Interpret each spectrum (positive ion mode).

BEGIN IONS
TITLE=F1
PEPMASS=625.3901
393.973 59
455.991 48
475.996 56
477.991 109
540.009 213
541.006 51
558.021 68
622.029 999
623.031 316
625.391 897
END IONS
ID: Ion formula probably C32H58NaO10+. This ion alone may not settle the call. Much of the strong signal is not assigned to this ion. Retention 6.3 min.

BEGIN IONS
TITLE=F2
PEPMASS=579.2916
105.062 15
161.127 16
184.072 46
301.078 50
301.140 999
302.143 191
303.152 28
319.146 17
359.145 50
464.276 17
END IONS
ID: Ion formula probably C32H44NaO8+. A better scan would help confirm this. Confidence 0.75. Retention 6.4 min.
Fragment ions: m/z 301.140 C16H22NaO4+

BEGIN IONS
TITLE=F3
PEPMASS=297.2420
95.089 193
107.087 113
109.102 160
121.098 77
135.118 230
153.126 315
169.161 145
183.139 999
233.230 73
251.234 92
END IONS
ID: Likely formula C18H32O3 ([M+H]+, ion C18H33O3+). Confidence 0.79. Retention 6.5 min.
Fragment ions: m/z 107.087 C8H11+ (loss of C10H22O3) | m/z 109.102 C8H13+ (loss of C10H20O3) | m/z 135.118 C10H15+ (loss of C8H18O3) | m/z 169.161 C11H21O+ (loss of C7H12O2) | m/z 183.139 C11H19O2+ (loss of C7H14O)

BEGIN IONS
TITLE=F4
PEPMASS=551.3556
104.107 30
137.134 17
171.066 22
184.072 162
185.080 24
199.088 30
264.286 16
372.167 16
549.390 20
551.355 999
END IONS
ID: Fragments with one fitting formula: 137.134 C10H17+, 104.107 C5H14NO+. Possible markers: 104.107 (choline). Retention 6.5 min.

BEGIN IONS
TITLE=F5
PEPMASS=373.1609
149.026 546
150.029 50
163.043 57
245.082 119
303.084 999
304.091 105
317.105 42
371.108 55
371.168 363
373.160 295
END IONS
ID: Ion formula probably C19H26NaO6+. A better scan would help confirm this. Confidence 0.73. Retention 6.5 min.
Fragment ions: m/z 303.084 C14H16NaO6+ (loss of C5H10) | m/z 373.160 C19H26NaO6+ precursor

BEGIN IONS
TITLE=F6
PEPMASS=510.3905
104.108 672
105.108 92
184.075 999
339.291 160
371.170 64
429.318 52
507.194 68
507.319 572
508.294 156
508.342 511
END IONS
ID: Likely formula C26H56NO6P ([M+H]+, ion C26H57NO6P+). Likely class: Glycerophospholipids. Confidence 0.89. Retention 6.6 min.
Fragment ions: m/z 104.108 C5H14NO+ | m/z 429.318 C24H46O4P+ (loss of C2H11NO2)

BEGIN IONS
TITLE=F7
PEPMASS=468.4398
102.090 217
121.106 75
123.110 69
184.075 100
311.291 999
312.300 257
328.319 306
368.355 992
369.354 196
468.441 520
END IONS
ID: Composition C29H58NO3+; not identified further. A better scan would help confirm this. Retention 6.6 min.

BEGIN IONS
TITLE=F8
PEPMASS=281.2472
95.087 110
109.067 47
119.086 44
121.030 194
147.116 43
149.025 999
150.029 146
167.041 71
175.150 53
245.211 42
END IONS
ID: Ion formula probably C18H33O2+. A better scan would help confirm this. Much of the strong signal is not assigned to this ion. Retention 6.6 min.

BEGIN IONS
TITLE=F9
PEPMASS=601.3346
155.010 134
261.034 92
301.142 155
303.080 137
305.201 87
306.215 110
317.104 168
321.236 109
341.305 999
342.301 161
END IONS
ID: A weak lead: LPI 18:0, C27H53O12P, [M+H]+. Confidence 0.53. Retention 6.7 min.
Fragment ions: m/z 155.010 C3H8O5P+ | m/z 341.305 C21H41O3+

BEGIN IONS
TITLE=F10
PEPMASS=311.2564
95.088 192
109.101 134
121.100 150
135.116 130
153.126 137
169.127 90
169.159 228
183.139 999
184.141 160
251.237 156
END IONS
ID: Ion formula probably C19H35O3+. A better scan would help confirm this. Confidence 0.83. Retention 7.2 min.
Candidates for C19H34O3 [M+H]+, with the chance of each: S-Methoprene, COC(C)(C)CCCC(C)CC=CC(C)=CC(=O)OC(C)C (0.20) | 2-hydroxyheptadeca-3,16-dienyl acetate, C=CCCCCCCCCCCCC=CC(O)COC(C)=O (0.03) | none of these (0.77)
Fragment ions: m/z 109.101 C8H13+ | m/z 169.159 C11H21O+ (loss of C8H14O2) | m/z 183.139 C11H19O2+ (loss of C8H16O) | m/z 251.237 C17H31O+ (loss of C2H4O2)

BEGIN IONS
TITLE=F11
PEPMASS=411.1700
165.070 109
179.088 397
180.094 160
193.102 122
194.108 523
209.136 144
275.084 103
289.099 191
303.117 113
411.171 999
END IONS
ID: Likely formula C24H27O4P ([M+H]+, ion C24H28O4P+). Likely class: Organic phosphoric acids and derivatives. Confidence 0.80. Retention 7.4 min.
Candidates for C24H27O4P [M+H]+, with the chance of each: Trixylyl phosphate, Cc1cc(C)cc(OP(=O)(Oc2ccc(C)cc2C)Oc2cccc(C)c2C)c1 (0.15) | tris(2,4-dimethylphenyl) phosphate, Cc1ccc(OP(=O)(Oc2ccc(C)cc2C)Oc2ccc(C)cc2C)c(C)c1 (0.12) | tris(3,5-dimethylphenyl) phosphate, Cc1cc(C)cc(OP(=O)(Oc2cc(C)cc(C)c2)Oc2cc(C)cc(C)c2)c1 (0.06) | tris(2,3-dimethylphenyl) phosphate, Cc1cccc(OP(=O)(Oc2cccc(C)c2C)Oc2cccc(C)c2C)c1C (0.05) | none of these (0.62)
Fragment ions: m/z 165.070 C13H9+ | m/z 179.088 C14H11+ | m/z 209.136 C16H17+ | m/z 275.084 C15H16O3P+ (loss of C9H12O) | m/z 289.099 C16H18O3P+ (loss of C8H10O) | m/z 411.171 C24H28O4P+ precursor

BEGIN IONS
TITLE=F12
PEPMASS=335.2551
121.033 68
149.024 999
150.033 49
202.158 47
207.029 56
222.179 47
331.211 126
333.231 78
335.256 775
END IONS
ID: Composition C19H36NaO3+; not identified further. This ion alone may not settle the call. Retention 7.5 min.

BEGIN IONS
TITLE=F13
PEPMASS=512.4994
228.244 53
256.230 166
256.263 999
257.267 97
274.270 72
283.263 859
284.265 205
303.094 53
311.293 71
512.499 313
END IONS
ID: Composition C32H66NO3+; not identified further. A better scan would help confirm this. Confidence 0.91. Retention 7.6 min.
Fragment ions: m/z 256.230 C15H30NO2+ | m/z 256.263 C16H34NO+ | m/z 283.263 C18H35O2+ | m/z 311.293 C20H39O2+

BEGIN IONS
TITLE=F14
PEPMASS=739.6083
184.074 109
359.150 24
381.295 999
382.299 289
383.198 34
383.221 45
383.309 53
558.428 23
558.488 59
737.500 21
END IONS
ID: Ion formula probably C42H84NaO8+. A better scan would help confirm this. Retention 7.7 min.

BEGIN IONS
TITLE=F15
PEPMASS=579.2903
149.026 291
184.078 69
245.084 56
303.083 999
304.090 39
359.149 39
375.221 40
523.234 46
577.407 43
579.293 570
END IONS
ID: Ion formula probably C32H44NaO8+. A better scan would help confirm this. Confidence 0.78. Retention 7.8 min.
Candidates for C16H22O4 [2M+Na]+, with the chance of each: Dibutyl phthalate, CCCCOC(=O)c1ccccc1C(=O)OCCCC (0.30) | Diisobutyl phthalate, CC(C)COC(=O)c1ccccc1C(=O)OCC(C)C (0.10) | none of these (0.60)
Fragment ions: m/z 149.026 C8H5O3+ | m/z 245.084 C14H13O4+ | m/z 375.221 C22H31O5+ | m/z 523.234 C28H36NaO8+ (loss of C4H8) | m/z 579.293 C32H44NaO8+ precursor

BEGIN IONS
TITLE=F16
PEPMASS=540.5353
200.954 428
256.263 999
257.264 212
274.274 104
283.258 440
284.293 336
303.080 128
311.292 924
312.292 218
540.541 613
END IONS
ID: Ion formula probably C34H70NO3+. A better scan would help confirm this. Retention 7.9 min.

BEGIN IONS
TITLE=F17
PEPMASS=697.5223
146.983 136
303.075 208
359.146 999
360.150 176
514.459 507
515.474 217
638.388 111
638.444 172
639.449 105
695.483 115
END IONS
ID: Composition C37H75N2NaO6P+; not identified further. A better scan would help confirm this. Retention 8.0 min.

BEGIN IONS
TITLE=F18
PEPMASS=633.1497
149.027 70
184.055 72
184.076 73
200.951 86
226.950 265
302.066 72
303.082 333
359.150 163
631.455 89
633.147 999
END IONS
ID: Likely siloxane background ion. A better scan would help confirm this. Confidence 0.93. Retention 8.1 min.

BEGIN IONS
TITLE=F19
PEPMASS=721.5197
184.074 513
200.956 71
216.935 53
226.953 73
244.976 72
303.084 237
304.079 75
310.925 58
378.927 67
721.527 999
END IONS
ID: Ion formula probably C41H74N2O6P+. A better scan would help confirm this. Retention 8.4 min.

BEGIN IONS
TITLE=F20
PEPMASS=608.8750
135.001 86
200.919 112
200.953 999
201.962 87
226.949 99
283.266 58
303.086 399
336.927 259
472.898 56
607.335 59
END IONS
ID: Likely inorganic or metal-containing ion. A better scan would help confirm this. Confidence 0.78. Retention 8.6 min.

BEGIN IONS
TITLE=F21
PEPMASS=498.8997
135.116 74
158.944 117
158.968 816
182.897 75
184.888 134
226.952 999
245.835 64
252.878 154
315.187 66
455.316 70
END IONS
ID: Likely inorganic or metal-containing ion. A better scan would help confirm this. Confidence 0.78. Retention 8.7 min.

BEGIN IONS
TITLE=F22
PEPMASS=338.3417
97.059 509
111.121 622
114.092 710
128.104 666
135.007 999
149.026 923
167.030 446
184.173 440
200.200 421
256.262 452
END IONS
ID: Ion formula probably C22H44NO+. A better scan would help confirm this. Much of the strong signal is not assigned to this ion. Retention 8.8 min.

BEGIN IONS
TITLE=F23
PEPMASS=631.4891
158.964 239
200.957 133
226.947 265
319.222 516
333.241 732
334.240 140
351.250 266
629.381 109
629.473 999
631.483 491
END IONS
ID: Composition C37H68NaO6+; not identified further. A better scan would help confirm this. Retention 8.8 min.

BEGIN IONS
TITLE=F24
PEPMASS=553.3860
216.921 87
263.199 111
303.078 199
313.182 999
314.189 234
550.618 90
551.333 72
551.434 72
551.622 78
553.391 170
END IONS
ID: Ion formula probably C30H58NaO5S+. Confidence 0.71. Retention 8.9 min.
Candidates for C30H58O5S [M+Na]+, with the chance of each: Didodecyl 3,3'-sulphinylbispropionate, CCCCCCCCCCCCOC(=O)CC[S+]([O-])CCC(=O)OCCCCCCCCCCCC (0.37) | none of these (0.63)
Fragment ions: m/z 263.199 C15H28NaO2+ | m/z 313.182 C15H30NaO3S+ | m/z 553.391 C30H58NaO5S+ precursor

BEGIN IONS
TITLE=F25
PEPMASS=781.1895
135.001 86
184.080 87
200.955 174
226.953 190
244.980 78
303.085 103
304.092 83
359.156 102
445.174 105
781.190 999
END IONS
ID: Likely siloxane background ion. A better scan would help confirm this. Confidence 0.93. Retention 8.9 min.

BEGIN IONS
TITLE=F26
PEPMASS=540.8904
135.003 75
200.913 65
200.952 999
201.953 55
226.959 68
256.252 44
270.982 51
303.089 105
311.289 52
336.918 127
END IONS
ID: Likely inorganic or metal-containing ion. A better scan would help confirm this. Confidence 0.78. Retention 9.0 min.

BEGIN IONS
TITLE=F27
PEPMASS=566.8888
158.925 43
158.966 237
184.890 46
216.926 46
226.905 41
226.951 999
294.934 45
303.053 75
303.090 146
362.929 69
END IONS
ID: Likely inorganic or metal-containing ion. Confidence 0.80. Retention 9.1 min.

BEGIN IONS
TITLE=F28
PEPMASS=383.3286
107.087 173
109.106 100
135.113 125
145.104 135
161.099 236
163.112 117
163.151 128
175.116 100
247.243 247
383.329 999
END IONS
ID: Ion formula probably C27H43O+. Retention 9.1 min.

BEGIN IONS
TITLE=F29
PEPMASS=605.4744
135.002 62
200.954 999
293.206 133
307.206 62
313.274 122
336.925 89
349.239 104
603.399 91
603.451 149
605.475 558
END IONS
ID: Ion formula probably C37H65O6+. A better scan would help confirm this. Much of the strong signal is not assigned to this ion. Retention 9.1 min.

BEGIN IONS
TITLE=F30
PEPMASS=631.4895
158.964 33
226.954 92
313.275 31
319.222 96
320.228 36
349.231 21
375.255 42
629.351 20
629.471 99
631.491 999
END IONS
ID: Ion formula probably C37H68NaO6+. Retention 9.2 min.

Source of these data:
Source given for the study: animalia
Acquired on: maXis
Preparation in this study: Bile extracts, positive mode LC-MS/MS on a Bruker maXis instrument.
Material: bile
Method: positive mode LC-MS/MS, maXis
Title: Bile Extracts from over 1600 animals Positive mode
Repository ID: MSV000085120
